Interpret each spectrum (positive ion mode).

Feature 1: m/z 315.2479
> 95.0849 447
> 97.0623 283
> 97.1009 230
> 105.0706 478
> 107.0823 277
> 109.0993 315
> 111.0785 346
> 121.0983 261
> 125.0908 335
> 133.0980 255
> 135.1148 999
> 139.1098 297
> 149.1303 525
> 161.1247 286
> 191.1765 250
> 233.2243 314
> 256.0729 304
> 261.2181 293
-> Precursor loses 3 H2O to 261.2181. Low-mass fragments fit 97.1009 C7H13+. Retention 9.8 min.

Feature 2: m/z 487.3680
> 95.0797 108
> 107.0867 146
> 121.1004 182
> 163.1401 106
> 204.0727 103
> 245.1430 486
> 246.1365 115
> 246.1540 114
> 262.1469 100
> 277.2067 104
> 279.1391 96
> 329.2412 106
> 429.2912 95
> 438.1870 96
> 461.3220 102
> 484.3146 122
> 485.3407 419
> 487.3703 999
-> Low-mass fragments fit 107.0867 C8H11+. Retention 9.9 min.

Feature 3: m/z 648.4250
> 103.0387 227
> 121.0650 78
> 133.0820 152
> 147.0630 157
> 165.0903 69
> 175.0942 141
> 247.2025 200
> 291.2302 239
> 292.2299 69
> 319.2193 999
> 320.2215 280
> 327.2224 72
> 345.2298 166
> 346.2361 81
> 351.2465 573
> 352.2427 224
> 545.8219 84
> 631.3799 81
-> Tentative composition C33H62NO11+. A better scan would help confirm this. Much of the strong signal is not assigned to this ion. Retention 10.2 min.

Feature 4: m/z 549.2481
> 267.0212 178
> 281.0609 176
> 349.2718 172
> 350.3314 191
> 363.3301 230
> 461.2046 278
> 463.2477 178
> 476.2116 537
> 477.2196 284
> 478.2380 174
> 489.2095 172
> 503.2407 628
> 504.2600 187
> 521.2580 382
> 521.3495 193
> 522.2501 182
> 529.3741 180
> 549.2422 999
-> Precursor loses CO to 521.2580, CH2O2 to 503.2407, C3H2O3 to 463.2477. Retention 12.5 min.

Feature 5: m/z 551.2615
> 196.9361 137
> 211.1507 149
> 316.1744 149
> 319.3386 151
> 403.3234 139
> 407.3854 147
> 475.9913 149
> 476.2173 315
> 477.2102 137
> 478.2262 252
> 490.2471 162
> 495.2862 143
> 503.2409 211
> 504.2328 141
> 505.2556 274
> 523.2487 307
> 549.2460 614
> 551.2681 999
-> Precursor loses CH2O2 to 505.2556. Ranked ion formulas (unconfirmed): C28H43N2O5S2+, score 0.10. Retention 12.6 min.

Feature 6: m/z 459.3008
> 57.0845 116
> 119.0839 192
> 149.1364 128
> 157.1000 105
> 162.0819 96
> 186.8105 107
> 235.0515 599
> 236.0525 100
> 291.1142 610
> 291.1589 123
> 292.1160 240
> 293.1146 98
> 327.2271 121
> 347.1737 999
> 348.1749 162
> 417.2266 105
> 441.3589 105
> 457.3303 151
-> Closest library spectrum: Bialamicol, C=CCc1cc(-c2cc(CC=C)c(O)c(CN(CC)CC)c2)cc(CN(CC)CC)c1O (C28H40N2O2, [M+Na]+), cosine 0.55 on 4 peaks; too weak to name it. Retention 13.6 min.

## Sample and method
Organism or sample type: Homo sapiens
Instrument: maXis
Study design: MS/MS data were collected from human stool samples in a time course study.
Material: stool
Method: maXis instrument, MS/MS
Title: Human Stool Study from Human Stool
